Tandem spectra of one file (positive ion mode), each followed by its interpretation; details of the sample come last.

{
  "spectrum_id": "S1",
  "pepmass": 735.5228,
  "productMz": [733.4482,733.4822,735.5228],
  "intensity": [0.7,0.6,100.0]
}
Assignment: Ion formula probably C37H76NaO12+. Another ion of the same compound would help confirm this. It comes off at 5.2 min.

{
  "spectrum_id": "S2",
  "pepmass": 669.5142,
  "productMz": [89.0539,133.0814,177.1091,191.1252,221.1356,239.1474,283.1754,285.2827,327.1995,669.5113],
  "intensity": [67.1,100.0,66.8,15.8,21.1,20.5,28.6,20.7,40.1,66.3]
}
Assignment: Ion formula probably C35H73O11+. Some main peaks are unassigned, so the spectrum may be mixed. It comes off at 5.2 min.

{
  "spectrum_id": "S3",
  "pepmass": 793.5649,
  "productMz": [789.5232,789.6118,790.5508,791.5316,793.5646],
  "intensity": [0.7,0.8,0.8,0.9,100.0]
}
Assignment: Ion formula probably C40H82NaO13+. Another ion of the same compound would help confirm this. It comes off at 5.3 min.

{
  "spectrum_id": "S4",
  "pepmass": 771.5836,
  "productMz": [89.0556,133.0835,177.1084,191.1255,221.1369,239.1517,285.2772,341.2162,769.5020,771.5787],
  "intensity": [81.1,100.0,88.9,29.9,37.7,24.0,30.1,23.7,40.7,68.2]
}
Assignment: Likely formula C40H82O13 ([M+H]+, ion C40H83O13+). Some main peaks are unassigned, so the spectrum may be mixed. It comes off at 5.3 min.

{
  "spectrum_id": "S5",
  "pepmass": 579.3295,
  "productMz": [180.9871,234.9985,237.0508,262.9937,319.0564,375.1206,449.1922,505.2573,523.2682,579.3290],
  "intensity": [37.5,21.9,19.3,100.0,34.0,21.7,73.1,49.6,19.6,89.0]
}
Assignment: Ion formula probably C28H52O10P+. Estimated probability 0.67. It comes off at 5.3 min.
Assigned peaks: 180.9871 = C4H6O6P+ | 234.9985 = C7H8O7P+ | 237.0508 = C8H14O6P+ | 449.1922 = C20H34O9P+ | 505.2573 = C24H42O9P+ | 523.2682 = C24H44O10P+ | 579.3290 = C28H52O10P+ precursor

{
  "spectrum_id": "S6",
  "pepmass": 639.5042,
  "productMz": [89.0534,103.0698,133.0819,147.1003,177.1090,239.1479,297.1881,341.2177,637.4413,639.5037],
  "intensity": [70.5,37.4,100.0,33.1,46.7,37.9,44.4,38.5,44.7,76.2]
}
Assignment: Ion formula probably C34H71O10+. It comes off at 5.4 min.

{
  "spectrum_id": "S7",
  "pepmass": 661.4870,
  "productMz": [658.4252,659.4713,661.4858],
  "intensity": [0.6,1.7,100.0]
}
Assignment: Ion formula probably C34H70NaO10+. Another ion of the same compound would help confirm this. It comes off at 5.4 min.

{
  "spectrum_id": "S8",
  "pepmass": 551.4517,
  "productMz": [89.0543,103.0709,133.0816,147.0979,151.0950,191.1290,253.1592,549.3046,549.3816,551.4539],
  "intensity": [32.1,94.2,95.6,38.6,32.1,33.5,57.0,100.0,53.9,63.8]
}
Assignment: Ion formula probably C30H63O8+. It comes off at 5.4 min.

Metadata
Organism: Homo sapiens
Acquired on: maXis
Study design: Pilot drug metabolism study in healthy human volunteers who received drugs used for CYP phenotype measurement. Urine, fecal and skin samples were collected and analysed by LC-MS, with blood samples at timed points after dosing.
Clinical group: healthy
Material: skin
Data set: DrugMetabolism
Tags: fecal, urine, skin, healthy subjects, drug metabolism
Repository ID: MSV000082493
